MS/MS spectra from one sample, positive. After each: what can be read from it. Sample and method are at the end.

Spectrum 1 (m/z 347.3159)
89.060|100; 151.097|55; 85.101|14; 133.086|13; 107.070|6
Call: [M+H]+ of C20H42O4; probably 2-[2-(2-tetradecoxyethoxy)ethoxy]ethanol, CCCCCCCCCCCCCCOCCOCCOCCO or a near isomer. Elutes at 679 s.
Ranked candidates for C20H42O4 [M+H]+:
2-[2-(2-tetradecoxyethoxy)ethoxy]ethanol, CCCCCCCCCCCCCCOCCOCCOCCO, p=0.72
something else, p=0.28

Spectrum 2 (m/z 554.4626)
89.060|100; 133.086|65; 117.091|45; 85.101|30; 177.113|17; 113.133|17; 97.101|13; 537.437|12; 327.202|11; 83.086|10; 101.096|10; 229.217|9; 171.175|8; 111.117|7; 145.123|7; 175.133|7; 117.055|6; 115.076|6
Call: Mass differences fit NH3 to 537.437. Tentatively CCCCCCCCCCCCCCCOCCOCCOCCOCCOCCOCCOCCO or a related isomer (C29H60O8, [M+NH4]+). Likely class: Organooxygen compounds. Elutes at 680 s.

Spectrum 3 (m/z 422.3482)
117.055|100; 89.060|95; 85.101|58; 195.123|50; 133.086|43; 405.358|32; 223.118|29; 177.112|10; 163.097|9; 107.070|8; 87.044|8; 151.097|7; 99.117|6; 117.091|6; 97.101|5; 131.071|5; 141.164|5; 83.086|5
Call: Ion C22H48NO6+, likely [M+NH4]+ of C22H44O6; structure open. Elutes at 682 s.
Ranked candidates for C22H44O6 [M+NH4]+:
methyl 2-[2-[2-(2-tridecoxyethoxy)ethoxy]ethoxy]acetate, CCCCCCCCCCCCCOCCOCCOCCOCC(=O)OC, p=0.07
methyl 3-[2-[2-(2-dodecoxyethoxy)ethoxy]ethoxy]propanoate, CCCCCCCCCCCCOCCOCCOCCOCCC(=O)OC, p=0.05
something else, p=0.88

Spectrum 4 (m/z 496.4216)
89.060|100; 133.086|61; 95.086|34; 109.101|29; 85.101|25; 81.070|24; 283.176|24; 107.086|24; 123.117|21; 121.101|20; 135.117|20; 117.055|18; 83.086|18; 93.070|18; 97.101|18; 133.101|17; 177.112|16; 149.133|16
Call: Ion C26H58NO7+, likely [M+NH4]+ of C26H54O7; structure open. A better scan would help confirm this. Elutes at 685 s.
Ranked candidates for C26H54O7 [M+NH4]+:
CCCCCCCCOCC(C)OCC(C)OCC(C)OCC(C)OCC(C)OCC(C)O (in silico), p=0.11
CCCCCCCCOC(C)COC(C)COC(C)COC(C)COC(C)COC(C)CO, p=0.05
something else, p=0.84

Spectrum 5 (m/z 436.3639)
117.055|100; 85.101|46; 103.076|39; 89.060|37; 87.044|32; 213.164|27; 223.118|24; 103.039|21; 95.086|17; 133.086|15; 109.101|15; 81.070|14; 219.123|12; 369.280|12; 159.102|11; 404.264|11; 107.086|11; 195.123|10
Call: Ion C23H50NO6+, likely [M+NH4]+ of C23H46O6; structure open. A better scan would help confirm this. Elutes at 685 s.
Ranked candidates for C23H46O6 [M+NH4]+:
2-[2-[2-(2-pentadecoxyethoxy)ethoxy]ethoxy]acetic acid, CCCCCCCCCCCCCCCOCCOCCOCCOCC(=O)O, p=0.36
something else, p=0.64

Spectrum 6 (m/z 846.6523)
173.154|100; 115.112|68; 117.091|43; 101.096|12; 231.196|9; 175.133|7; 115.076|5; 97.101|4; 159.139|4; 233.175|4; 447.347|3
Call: Ion C43H92NO14+, likely [M+NH4]+ of C43H88O14; structure open. Likely class: Organooxygen compounds. Elutes at 686 s.
Ranked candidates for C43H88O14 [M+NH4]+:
CCCCOCC(C)OCC(C)OCC(C)OCC(C)OCC(C)OCC(C)OCC(C)OCC(C)OCC(C)OCC(C)OCC(C)OCC(C)OCC(C)O (in silico), p=0.17
CCCCOC(C)COC(C)COC(C)COC(C)COC(C)COC(C)COC(C)COC(C)COC(C)COC(C)COC(C)COC(C)COC(C)CO, p=0.09
something else, p=0.74

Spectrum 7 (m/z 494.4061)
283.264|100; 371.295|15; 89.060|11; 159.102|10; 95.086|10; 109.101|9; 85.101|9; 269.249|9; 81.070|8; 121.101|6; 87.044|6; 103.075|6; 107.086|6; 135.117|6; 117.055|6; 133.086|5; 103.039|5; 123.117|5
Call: The ion is C26H56NO7+. A better scan would help confirm this. Much of the strong signal is not assigned to this ion. Elutes at 688 s.

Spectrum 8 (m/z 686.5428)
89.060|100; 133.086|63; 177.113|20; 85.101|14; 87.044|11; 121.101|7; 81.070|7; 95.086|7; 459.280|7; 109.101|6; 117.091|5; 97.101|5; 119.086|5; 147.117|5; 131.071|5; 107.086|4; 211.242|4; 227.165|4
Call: Ion C35H76NO11+, likely [M+NH4]+ of C35H72O11; structure open. A better scan would help confirm this. Elutes at 689 s.
Ranked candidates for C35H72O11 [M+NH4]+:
CCCCCCCCCCCCCCCOCCOCCOCCOCCOCCOCCOCCOCCOCCOCCO, p=0.27
CCCCCCCCCCCCCC(C)OCCOCCOCCOCCOCCOCCOCCOCCOCCOCCO (in silico), p=0.03
something else, p=0.70

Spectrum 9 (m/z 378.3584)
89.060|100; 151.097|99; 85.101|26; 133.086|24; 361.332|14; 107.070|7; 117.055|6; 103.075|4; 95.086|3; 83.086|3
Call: Mass differences fit NH3 to 361.332. Tentatively 2-[2-(2-pentadecoxyethoxy)ethoxy]ethanol, CCCCCCCCCCCCCCCOCCOCCOCCO or a related isomer (C21H44O4, [M+NH4]+). Elutes at 691 s.
Ranked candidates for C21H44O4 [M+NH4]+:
2-[2-(2-pentadecoxyethoxy)ethoxy]ethanol, CCCCCCCCCCCCCCCOCCOCCOCCO, p=0.65
something else, p=0.35

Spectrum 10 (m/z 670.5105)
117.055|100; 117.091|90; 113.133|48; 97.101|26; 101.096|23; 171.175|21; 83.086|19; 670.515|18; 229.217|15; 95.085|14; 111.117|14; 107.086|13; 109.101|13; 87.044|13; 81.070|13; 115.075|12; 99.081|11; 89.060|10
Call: Ion C34H72NO11+, likely [M+NH4]+ of C34H68O11; structure open. Elutes at 691 s.

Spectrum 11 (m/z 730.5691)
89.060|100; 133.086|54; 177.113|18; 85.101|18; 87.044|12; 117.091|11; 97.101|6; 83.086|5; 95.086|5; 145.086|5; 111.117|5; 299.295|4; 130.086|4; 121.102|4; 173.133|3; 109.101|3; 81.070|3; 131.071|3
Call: Tentatively CCCCCCCCCCCCCCCOCCOCCOCCOCCOCCOCCOCCOCCOCCOCCOCCO or a related isomer (C37H76O12, [M+NH4]+). Likely class: Organooxygen compounds. Elutes at 691 s.
Ranked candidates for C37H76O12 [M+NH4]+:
CCCCCCCCCCCCCCCOCCOCCOCCOCCOCCOCCOCCOCCOCCOCCOCCO, p=0.41
something else, p=0.59

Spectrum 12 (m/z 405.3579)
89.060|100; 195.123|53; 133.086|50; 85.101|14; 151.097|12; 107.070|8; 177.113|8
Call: Tentatively 2-[2-[2-(2-pentadecoxyethoxy)ethoxy]ethoxy]ethanol, CCCCCCCCCCCCCCCOCCOCCOCCOCCO or a related isomer (C23H48O5, [M+H]+). Elutes at 693 s.
Ranked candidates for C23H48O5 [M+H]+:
2-[2-[2-(2-pentadecoxyethoxy)ethoxy]ethoxy]ethanol, CCCCCCCCCCCCCCCOCCOCCOCCOCCO, p=0.70
something else, p=0.30

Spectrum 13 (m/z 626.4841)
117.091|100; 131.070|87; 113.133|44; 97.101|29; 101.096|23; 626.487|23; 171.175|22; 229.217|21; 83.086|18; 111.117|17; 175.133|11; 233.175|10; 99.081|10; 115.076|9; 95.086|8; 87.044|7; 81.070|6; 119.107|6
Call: Ion C32H68NO10+, likely [M+NH4]+ of C32H64O10; structure open. Elutes at 694 s.

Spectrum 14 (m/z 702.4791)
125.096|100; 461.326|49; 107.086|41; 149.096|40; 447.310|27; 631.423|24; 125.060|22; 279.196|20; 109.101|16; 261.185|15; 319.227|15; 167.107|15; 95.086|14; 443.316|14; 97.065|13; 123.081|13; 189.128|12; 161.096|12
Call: Tentatively CCC1(C2OC(C3OC(O)(CO)C(C)CC3C)CC2C)CCC(C2(C)CCC3(CC(OC)C(C)C(C(C)C(OC)C(C)C(=O)O)O3)O2)O1 or a related isomer (C37H64O11, [M+NH4]+). Elutes at 695 s.

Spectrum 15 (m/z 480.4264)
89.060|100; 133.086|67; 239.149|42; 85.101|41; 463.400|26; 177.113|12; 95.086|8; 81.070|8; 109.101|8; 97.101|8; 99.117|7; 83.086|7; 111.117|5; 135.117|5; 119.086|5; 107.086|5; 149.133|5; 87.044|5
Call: Mass differences fit NH3 to 463.400. Tentatively 2-[2-[2-[2-(2-hexadecoxyethoxy)ethoxy]ethoxy]ethoxy]ethanol, CCCCCCCCCCCCCCCCOCCOCCOCCOCCOCCO or a related isomer (C26H54O6, [M+NH4]+). Elutes at 695 s.
Ranked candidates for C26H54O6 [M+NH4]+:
2-[2-[2-[2-(2-hexadecoxyethoxy)ethoxy]ethoxy]ethoxy]ethanol, CCCCCCCCCCCCCCCCOCCOCCOCCOCCOCCO, p=0.34
something else, p=0.66

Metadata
Source given for the study: environmental samples
Instrument: Q Exactive
Study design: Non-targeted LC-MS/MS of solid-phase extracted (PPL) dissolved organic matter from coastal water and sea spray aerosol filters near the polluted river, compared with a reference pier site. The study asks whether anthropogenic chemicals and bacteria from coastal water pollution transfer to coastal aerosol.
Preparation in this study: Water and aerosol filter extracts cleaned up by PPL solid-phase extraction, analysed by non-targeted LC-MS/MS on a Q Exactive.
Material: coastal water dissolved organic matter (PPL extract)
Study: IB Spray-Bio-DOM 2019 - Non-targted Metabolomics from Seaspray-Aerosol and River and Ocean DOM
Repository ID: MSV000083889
